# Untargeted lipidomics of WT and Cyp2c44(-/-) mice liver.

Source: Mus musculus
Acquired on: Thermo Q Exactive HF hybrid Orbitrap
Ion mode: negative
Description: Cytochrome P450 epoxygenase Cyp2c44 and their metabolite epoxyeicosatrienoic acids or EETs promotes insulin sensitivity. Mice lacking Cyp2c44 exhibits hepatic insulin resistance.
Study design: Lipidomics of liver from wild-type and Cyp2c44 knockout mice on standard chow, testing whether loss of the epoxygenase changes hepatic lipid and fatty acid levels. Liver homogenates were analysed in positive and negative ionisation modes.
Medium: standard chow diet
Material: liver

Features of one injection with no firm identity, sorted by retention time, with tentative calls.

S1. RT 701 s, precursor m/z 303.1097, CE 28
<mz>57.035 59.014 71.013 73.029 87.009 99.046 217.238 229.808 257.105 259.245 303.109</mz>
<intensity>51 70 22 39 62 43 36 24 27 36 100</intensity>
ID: Tentative composition C13H19O8-. Another ion of the same compound would help confirm this. The spectrum may be mixed.
Peak assignments: 303.109 precursor; 99.046 C5H7O2-; 87.009 C3H3O3-; 73.029 C3H5O2-; 71.013 C3H3O2-; 59.014 C2H3O2-; 57.035 C3H5O-

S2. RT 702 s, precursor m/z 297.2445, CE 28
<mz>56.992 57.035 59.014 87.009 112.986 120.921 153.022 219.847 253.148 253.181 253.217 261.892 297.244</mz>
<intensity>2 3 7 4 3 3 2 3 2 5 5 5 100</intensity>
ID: Tentative composition C18H33O3-. This scan alone may not settle the call. The spectrum may be mixed.

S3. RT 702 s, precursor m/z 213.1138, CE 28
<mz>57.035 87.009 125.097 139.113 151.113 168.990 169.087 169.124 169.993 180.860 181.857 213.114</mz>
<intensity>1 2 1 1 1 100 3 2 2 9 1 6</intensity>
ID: Tentative composition C11H17O4-. Another ion of the same compound would help confirm this. Much of the strong signal is not assigned to this ion. The spectrum may be mixed.
